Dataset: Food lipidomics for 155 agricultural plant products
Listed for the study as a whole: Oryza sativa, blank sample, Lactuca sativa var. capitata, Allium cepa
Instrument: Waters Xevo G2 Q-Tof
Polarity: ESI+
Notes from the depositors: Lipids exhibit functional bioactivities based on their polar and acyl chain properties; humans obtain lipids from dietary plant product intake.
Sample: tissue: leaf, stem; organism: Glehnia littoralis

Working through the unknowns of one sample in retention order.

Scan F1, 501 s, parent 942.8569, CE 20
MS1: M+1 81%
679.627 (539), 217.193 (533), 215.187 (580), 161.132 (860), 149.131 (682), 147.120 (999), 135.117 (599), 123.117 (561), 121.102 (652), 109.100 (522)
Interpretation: Fragments with one fitting formula: 161.132 C12H17+, 135.117 C10H15+, 123.117 C9H15+, 109.100 C8H13+. Formula: undetermined. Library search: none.

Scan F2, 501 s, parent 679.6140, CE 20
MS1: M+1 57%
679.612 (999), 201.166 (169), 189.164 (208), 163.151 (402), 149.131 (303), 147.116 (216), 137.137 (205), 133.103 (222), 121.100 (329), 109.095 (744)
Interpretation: Fragments with one fitting formula: 147.116 C11H15+. Formula: undetermined. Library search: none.

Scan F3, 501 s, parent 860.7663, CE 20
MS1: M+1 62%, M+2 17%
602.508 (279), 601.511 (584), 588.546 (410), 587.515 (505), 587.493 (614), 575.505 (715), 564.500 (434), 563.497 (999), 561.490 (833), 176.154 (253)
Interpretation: The ion is C54H102NO6+. Likely class: Glycerolipids.

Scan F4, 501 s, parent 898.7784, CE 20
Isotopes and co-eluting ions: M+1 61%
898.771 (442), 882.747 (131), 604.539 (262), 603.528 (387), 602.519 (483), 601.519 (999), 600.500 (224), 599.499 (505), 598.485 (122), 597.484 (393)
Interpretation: Fragment formulas: 882.747 C56H100NO6+, 601.519 C39H69O4+, 599.499 C39H67O4+, 597.484 C39H65O4+. Best ion formula, uncertain: C57H104NO6+. Likely class: Glycerolipids.

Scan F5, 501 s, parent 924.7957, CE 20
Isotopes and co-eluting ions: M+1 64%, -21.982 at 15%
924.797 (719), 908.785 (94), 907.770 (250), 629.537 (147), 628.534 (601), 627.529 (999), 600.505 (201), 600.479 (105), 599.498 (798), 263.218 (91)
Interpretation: Neutral losses: NH3 to 907.770. The ion is C59H106NO6+. This scan alone may not settle the call.

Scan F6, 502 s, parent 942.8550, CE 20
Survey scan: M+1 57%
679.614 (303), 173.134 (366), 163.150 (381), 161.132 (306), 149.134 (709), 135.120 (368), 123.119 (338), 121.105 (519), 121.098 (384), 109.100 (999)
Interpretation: Fragments with one fitting formula: 109.100 C8H13+. Formula: undetermined. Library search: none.

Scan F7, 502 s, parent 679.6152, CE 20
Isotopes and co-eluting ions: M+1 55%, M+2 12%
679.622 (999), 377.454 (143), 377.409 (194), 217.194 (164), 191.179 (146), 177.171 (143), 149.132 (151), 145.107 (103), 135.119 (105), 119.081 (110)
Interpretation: Fragments with one fitting formula: 149.132 C11H17+, 119.081 C4H11N2O2+. Formula: undetermined. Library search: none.

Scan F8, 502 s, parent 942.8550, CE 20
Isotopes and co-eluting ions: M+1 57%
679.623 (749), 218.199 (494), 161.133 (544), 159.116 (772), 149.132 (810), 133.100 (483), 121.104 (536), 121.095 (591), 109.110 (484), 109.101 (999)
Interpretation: Fragments with one fitting formula: 161.133 C12H17+, 159.116 C12H15+, 109.101 C8H13+. Formula: undetermined. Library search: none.

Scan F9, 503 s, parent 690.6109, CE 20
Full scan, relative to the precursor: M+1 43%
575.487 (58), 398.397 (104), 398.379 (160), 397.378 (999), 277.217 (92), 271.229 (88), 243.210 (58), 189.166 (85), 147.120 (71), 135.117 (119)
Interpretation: Peaks explained: 398.397 C25H52NO2+, 277.217 C18H29O2+, 135.117 C10H15+. Best ion formula, uncertain: C47H80NO2+. Much of the strong signal is not assigned to this ion.

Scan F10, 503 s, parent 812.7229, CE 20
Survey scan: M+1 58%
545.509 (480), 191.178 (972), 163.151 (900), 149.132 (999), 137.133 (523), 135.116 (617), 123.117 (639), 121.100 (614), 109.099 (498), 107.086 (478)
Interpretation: Fragments with one fitting formula: 149.132 C11H17+, 137.133 C10H17+, 135.116 C10H15+, 123.117 C9H15+, 107.086 C8H11+. Formula: undetermined. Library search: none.

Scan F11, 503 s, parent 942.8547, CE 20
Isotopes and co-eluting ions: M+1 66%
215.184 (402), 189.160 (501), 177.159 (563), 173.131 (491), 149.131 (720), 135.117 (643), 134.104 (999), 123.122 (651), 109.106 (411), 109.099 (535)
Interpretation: Fragments with one fitting formula: 135.117 C10H15+. Formula: undetermined. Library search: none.

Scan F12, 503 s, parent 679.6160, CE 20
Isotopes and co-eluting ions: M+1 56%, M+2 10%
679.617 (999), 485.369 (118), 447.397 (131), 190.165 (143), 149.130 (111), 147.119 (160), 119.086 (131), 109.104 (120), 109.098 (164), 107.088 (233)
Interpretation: Fragments with one fitting formula: 119.086 C9H11+. Formula: undetermined. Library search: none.

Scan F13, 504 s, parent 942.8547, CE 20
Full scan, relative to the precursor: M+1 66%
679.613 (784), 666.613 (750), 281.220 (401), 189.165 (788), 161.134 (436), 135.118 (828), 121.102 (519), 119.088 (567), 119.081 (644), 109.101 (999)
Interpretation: Fragments with one fitting formula: 109.101 C8H13+. Formula: undetermined. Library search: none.

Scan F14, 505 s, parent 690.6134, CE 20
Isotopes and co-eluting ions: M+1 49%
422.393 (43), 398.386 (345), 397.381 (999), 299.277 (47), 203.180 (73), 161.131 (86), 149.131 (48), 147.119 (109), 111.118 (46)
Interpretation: [M+NH4]+ of C47H76O2; probably SE 29:1/18:4, CCC=CCC=CCC=CCC=CCCCCC(=O)OC1CCC2(C)C(=CCC3C2CCC2(C)C(C(C)CCC(CC)C(C)C)CCC32)C1 or a near isomer. Likely class: Steroids and steroid derivatives.
Chance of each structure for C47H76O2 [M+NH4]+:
  SE 29:1/18:4, CCC=CCC=CCC=CCC=CCCCCC(=O)OC1CCC2(C)C(=CCC3C2CCC2(C)C(C(C)CCC(CC)C(C)C)CCC32)C1 (42%)
  CCC=CCC=CCC=CCCCCCCCCC(=O)OC1CCC2(C)C(=CCC3C2CCC2(C)C(C(C)C=CC(C)C(C)C)CCC32)C1 (5%)
  none of these (53%)

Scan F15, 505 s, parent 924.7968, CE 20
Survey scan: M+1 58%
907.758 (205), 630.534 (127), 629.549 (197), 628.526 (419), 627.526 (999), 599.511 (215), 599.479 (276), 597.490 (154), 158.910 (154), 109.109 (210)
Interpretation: Peaks explained: 629.549 C41H73O4+, 628.526 C40H70NO4+, 597.490 C39H65O4+. The ion is C59H106NO6+.

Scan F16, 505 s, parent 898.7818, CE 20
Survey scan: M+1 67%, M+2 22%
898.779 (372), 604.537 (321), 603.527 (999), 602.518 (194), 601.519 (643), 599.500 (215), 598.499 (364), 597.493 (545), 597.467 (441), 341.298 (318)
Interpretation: The ion is C57H104NO6+.

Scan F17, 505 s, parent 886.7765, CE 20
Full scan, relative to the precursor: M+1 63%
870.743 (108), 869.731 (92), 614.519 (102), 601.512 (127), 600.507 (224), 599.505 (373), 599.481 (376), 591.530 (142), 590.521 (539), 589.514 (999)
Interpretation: C56H104NO6+; most likely C56H100O6 as [M+NH4]+. No structure assigned. Likely class: Glycerolipids.

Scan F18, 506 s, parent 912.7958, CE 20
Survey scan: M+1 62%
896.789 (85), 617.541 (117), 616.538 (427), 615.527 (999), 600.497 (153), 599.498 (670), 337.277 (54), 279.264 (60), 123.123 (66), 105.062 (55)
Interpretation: The ion is C58H106NO6+. This scan alone may not settle the call.

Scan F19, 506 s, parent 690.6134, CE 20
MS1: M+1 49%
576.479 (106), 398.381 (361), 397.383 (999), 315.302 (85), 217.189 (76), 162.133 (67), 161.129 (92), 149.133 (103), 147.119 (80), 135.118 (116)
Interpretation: [M+NH4]+ of C47H76O2; a weak lead is SE 29:1/18:4, CCC=CCC=CCC=CCC=CCCCCC(=O)OC1CCC2(C)C(=CCC3C2CCC2(C)C(C(C)CCC(CC)C(C)C)CCC32)C1 or something close to it. This scan alone may not settle the call.
Chance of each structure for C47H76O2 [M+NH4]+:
  SE 29:1/18:4, CCC=CCC=CCC=CCC=CCCCCC(=O)OC1CCC2(C)C(=CCC3C2CCC2(C)C(C(C)CCC(CC)C(C)C)CCC32)C1 (19%)
  CCC=CCC=CCC=CCC=CCCCCCC(=O)OC1CCC2(C)C(=CCC3C2CCC2(C)C(C(C)CCC(C)C(C)C)CCC32)C1 (10%)
  CCC=CCC=CCC=CCCCCCCCCC(=O)OC1CCC2(C)C(=CCC3C2CCC2(C)C(C(C)C=CC(C)C(C)C)CCC32)C1 (9%)
  CCC=CCC=CCC=CCCCCCCCC(=O)OC1CCC2(C)C(=CCC3C2CCC2(C)C(C(C)CCC(CC)=C(C)C)CCC32)C1 (5%)
  none of these (57%)

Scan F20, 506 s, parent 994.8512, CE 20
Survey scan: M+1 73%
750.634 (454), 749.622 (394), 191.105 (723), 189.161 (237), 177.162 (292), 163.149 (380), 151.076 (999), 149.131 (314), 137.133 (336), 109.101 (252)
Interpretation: Fragments with one fitting formula: 163.149 C12H19+, 137.133 C10H17+, 109.101 C8H13+. Formula: undetermined. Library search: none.

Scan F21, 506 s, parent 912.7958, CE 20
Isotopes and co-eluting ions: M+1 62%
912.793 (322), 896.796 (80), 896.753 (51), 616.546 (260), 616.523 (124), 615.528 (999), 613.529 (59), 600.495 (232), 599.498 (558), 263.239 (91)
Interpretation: The ion is C58H106NO6+. This scan alone may not settle the call.

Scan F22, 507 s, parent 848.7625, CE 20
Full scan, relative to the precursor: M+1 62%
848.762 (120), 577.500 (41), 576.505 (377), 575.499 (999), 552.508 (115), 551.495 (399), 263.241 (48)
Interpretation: C53H102NO6+; most likely C53H98O6 as [M+NH4]+. No structure assigned. Likely class: Glycerolipids. This scan alone may not settle the call.

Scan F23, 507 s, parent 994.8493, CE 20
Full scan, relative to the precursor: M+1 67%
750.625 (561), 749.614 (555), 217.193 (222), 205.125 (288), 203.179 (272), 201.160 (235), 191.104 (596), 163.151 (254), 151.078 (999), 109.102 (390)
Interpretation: Fragments with one fitting formula: 109.102 C8H13+. Formula: undetermined. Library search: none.

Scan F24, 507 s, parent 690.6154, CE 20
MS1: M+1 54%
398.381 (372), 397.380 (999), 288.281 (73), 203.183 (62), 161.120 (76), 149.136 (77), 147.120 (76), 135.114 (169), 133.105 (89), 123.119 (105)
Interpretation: [M+NH4]+ of C47H76O2; probably SE 29:1/18:4, CCC=CCC=CCC=CCC=CCCCCC(=O)OC1CCC2(C)C(=CCC3C2CCC2(C)C(C(C)CCC(CC)C(C)C)CCC32)C1 or a near isomer. Likely class: Steroids and steroid derivatives.
Chance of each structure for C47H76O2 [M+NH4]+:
  SE 29:1/18:4, CCC=CCC=CCC=CCC=CCCCCC(=O)OC1CCC2(C)C(=CCC3C2CCC2(C)C(C(C)CCC(CC)C(C)C)CCC32)C1 (22%)
  CCC=CCC=CCC=CCCCCCCCCC(=O)OC1CCC2(C)C(=CCC3C2CCC2(C)C(C(C)C=CC(C)C(C)C)CCC32)C1 (10%)
  CCC=CCC=CCC=CCC=CCCCCCC(=O)OC1CCC2(C)C(=CCC3C2CCC2(C)C(C(C)CCC(C)C(C)C)CCC32)C1 (9%)
  none of these (59%)

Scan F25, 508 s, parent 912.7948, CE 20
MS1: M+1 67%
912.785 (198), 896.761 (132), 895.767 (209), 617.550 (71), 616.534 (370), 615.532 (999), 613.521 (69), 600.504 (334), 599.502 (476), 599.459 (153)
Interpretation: Neutral losses: NH3 to 895.767. The ion is C58H106NO6+. This scan alone may not settle the call.

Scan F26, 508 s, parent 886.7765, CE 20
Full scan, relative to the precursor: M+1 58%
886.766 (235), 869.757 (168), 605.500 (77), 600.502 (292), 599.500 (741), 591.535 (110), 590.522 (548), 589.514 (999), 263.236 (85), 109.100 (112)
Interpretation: Fragments: 869.757 C56H101O6+, 599.500 C39H67O4+, 109.100 C8H13+. The ion is C56H104NO6+. Likely class: Glycerolipids.

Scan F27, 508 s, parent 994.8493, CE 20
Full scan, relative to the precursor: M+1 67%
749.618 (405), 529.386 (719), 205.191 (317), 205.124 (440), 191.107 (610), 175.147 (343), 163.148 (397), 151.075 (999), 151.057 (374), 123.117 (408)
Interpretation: Fragments with one fitting formula: 163.148 C12H19+, 123.117 C9H15+. Formula: undetermined. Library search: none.

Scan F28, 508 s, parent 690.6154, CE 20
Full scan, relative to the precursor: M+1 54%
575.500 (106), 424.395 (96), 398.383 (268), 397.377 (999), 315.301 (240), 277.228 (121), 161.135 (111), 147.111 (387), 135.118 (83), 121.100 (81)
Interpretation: The ion is C47H80NO2+. Much of the strong signal is not assigned to this ion.

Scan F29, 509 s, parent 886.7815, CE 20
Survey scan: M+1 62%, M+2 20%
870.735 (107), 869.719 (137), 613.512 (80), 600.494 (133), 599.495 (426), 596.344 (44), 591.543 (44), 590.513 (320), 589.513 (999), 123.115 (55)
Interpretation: The ion is C56H104NO6+. This scan alone may not settle the call. Much of the strong signal is not assigned to this ion.

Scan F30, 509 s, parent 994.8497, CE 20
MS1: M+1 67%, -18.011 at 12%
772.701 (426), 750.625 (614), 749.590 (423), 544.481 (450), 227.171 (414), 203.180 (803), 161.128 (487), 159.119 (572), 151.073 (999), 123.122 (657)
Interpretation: Formula: undetermined. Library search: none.
